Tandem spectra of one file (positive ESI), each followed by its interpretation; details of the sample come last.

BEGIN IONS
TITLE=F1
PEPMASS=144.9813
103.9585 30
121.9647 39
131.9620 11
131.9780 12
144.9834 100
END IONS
Ion formula probably C5H2N2NaS+. Retention time: 7.4 min.

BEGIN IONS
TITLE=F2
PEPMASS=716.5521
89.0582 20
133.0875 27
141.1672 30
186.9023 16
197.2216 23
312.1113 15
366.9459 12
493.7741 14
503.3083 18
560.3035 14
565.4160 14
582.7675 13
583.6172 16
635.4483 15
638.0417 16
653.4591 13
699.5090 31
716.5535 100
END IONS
Ion formula probably C36H78NO12+. This scan alone may not settle the call. Retention time: 7.5 min.

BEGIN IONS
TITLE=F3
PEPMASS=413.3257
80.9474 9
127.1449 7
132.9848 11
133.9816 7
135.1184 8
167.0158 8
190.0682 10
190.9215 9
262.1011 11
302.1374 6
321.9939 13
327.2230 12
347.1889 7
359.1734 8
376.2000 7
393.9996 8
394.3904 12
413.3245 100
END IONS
Ion formula probably C22H46NaO5+. This ion alone may not settle the call. Retention time: 7.7 min.

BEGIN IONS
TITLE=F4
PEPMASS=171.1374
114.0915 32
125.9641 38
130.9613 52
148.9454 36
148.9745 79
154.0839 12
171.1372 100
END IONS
Ion formula probably C10H19O2+. Possibly formed in the source. Retention time: 7.7 min.

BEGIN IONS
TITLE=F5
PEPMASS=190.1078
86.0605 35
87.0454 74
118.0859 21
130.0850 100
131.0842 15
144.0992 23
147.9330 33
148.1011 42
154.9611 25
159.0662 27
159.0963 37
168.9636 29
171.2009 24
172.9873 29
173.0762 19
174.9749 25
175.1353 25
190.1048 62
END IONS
Precursor loses CH5N to 159.0662. Small ions: 118.0859 C5H12NO2+, 87.0454 C4H7O2+, 86.0605 C4H8NO+. No confident formula. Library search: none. Retention time: 7.7 min.

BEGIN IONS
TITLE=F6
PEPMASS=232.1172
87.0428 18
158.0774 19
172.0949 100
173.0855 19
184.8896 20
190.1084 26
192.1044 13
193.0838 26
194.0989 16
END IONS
Ion formula probably C10H18NO5+. The call may need more than this one scan. Much of the strong signal is not assigned to this ion. Retention time: 7.9 min.

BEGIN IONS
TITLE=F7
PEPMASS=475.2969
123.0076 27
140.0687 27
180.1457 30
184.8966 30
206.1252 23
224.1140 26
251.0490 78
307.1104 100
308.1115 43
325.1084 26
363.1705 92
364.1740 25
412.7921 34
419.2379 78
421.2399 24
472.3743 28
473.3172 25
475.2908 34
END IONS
Ion formula probably C28H44O4P+. The call may need more than this one scan. Much of the strong signal is not assigned to this ion. Retention time: 7.9 min.

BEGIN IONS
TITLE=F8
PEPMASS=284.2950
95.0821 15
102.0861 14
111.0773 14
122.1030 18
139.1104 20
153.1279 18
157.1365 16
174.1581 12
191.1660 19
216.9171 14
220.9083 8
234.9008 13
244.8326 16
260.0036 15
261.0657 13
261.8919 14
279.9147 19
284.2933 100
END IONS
Ion formula probably C18H38NO+. Much of the strong signal is not assigned to this ion. Retention time: 8.0 min.

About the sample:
Organism: Homo sapiens
Instrument: maXis
Study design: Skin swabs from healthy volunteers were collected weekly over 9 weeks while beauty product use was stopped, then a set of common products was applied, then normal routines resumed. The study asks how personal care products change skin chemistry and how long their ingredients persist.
Method: C18 positive ESI, maXis Q-TOF
Project: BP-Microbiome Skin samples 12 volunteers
